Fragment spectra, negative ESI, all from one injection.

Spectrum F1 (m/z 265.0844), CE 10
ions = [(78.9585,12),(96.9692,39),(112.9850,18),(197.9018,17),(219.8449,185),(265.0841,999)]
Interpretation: Ion formula C10H18O6P-; adduct and structure open. This scan alone may not settle the call.

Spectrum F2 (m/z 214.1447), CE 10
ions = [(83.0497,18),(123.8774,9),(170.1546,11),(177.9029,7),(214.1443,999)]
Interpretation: Ion C11H20NO3-, likely [M-H]- of C11H21NO3; structure open.
Peaks:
m/z 83.0497 C5H7O-
m/z 170.1546 C10H20NO- (CO2 lost)
m/z 214.1443 C11H20NO3- precursor

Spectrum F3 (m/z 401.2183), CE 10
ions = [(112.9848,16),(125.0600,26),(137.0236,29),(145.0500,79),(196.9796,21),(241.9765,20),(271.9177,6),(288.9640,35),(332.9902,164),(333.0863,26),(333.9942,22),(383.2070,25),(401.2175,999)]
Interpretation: Best ion formula, uncertain: C20H33O8-.

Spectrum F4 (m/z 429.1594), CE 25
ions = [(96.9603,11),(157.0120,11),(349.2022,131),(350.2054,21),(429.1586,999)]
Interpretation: Best ion formula, uncertain: C20H29O8S-.
Peaks:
m/z 96.9603 HO4S-
m/z 349.2022 C20H29O5- (SO3 lost)
m/z 429.1586 C20H29O8S- precursor

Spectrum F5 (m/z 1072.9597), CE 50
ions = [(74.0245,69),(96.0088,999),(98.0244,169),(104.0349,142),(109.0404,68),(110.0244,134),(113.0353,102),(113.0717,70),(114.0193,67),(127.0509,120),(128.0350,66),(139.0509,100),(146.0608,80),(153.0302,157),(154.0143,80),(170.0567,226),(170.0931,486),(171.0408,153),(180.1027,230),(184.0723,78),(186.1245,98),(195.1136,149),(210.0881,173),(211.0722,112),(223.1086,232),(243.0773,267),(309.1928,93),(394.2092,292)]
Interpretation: By mass alone: 171.0408 C6H7N2O4-, 170.0931 C7H12N3O2-, 170.0567 C6H8N3O3-, 154.0143 C6H4NO4-, 153.0302 C6H5N2O3-, 139.0509 C6H7N2O2-, 128.0350 C5H6NO3-, 127.0509 C5H7N2O2-, 114.0193 C4H4NO3-, 113.0717 C5H9N2O-, 113.0353 C4H5N2O2-, 110.0244 C5H4NO2-, 109.0404 C5H5N2O-, 104.0349 C3H6NO3-, 98.0244 C4H4NO2-, 96.0088 C4H2NO2-, 74.0245 C2H4NO2-.

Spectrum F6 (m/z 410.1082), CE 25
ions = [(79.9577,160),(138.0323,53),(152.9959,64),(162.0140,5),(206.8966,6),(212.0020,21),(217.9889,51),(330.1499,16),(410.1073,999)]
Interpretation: [M-H]- of C19H22FNO6S; a weak lead is COc1cc(OCC2CNCCC2c2ccc(F)cc2)ccc1OS(=O)(=O)O or something close to it.
Peaks:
m/z 212.0020 C8H6NO4S-
m/z 330.1499 C19H21FNO3- (SO3 lost)
m/z 410.1073 C19H21FNO6S- precursor
Ranked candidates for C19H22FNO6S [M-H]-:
COc1cc(OCC2CNCCC2c2ccc(F)cc2)ccc1OS(=O)(=O)O (0.34)
COc1ccc(OCC2CNCCC2c2ccc(F)cc2)cc1OS(=O)(=O)O (in silico) (0.06)
other (0.60)

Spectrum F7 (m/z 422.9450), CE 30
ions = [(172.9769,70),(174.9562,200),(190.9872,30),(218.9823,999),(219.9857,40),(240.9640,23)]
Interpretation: Reads as inorganic or metal-containing ion.

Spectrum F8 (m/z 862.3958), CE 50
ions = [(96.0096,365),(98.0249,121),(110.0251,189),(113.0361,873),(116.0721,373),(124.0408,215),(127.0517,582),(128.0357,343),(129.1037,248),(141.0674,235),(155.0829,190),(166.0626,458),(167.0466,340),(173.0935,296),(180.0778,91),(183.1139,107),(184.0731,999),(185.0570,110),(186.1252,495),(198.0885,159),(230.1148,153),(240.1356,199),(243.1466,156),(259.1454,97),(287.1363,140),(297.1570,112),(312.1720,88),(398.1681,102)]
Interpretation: Ion C38H56N9O14-, likely [M-H]- of C38H57N9O14; structure open.
Peaks:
m/z 96.0096 C4H2NO2-
m/z 98.0249 C4H4NO2-
m/z 110.0251 C5H4NO2-
m/z 113.0361 C4H5N2O2-
m/z 116.0721 C5H10NO2-
m/z 124.0408 C6H6NO2-
m/z 127.0517 C5H7N2O2-
m/z 128.0357 C5H6NO3-
m/z 129.1037 C6H13N2O-
m/z 141.0674 C6H9N2O2-
m/z 155.0829 C7H11N2O2-
m/z 166.0626 C7H8N3O2-
m/z 167.0466 C7H7N2O3-
m/z 173.0935 C7H13N2O3-
m/z 180.0778 C8H10N3O2-
m/z 183.1139 C9H15N2O2-
m/z 184.0731 C7H10N3O3-
m/z 186.1252 C8H16N3O2-
m/z 198.0885 C8H12N3O3-
m/z 240.1356 C11H18N3O3-
m/z 243.1466 C10H19N4O3-
m/z 259.1454 C15H19N2O2-
m/z 312.1720 C18H22N3O2-

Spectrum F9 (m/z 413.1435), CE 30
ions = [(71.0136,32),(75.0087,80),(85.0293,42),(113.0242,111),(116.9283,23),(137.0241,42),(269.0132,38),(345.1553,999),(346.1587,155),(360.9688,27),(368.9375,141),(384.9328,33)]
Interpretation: By mass alone: 113.0242 C5H5O3-, 75.0087 C2H3O3-.

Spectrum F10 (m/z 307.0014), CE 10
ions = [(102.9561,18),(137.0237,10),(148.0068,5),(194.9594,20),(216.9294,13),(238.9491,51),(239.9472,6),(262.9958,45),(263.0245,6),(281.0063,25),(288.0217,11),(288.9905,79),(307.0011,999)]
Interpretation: Best ion formula, uncertain: C14H8ClO6-.

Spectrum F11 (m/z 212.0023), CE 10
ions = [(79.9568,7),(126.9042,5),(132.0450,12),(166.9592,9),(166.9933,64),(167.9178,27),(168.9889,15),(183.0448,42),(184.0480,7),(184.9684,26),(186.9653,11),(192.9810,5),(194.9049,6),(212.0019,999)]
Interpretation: Ion C8H6NO4S-, likely [M-H]- of C8H7NO4S; structure open.

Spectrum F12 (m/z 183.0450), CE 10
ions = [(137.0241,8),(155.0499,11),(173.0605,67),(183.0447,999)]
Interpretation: Ion C12H7O2-, likely [M-H]- of C12H8O2; structure open.

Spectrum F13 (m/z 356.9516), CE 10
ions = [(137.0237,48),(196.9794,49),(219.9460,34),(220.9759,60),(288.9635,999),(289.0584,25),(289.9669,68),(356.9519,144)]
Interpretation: Reads as inorganic or metal-containing ion.

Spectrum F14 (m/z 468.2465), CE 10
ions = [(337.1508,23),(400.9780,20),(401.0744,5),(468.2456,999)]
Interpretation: Ion formula C21H34N5O7-; adduct and structure open. This scan alone may not settle the call.

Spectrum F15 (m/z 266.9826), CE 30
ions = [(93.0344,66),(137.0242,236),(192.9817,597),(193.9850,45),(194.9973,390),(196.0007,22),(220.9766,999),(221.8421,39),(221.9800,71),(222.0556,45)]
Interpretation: Mass differences fit CH2O2 to 220.9766, C2H2O3 to 192.9817. Tentative formulas, best first: C7H9O7P2- (score 0.75, explains 73%); C7H7O9S- (score 0.08, explains 70%). Under C7H9O7P2-: peaks explained: 220.9766 C6H7O5P2-, 194.9973 C5H9O4P2-, 192.9817 C5H7O4P2-, 137.0242 C7H5O3-, 93.0344 C6H5O-.

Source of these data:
Source given for the study: Homo sapiens
Project: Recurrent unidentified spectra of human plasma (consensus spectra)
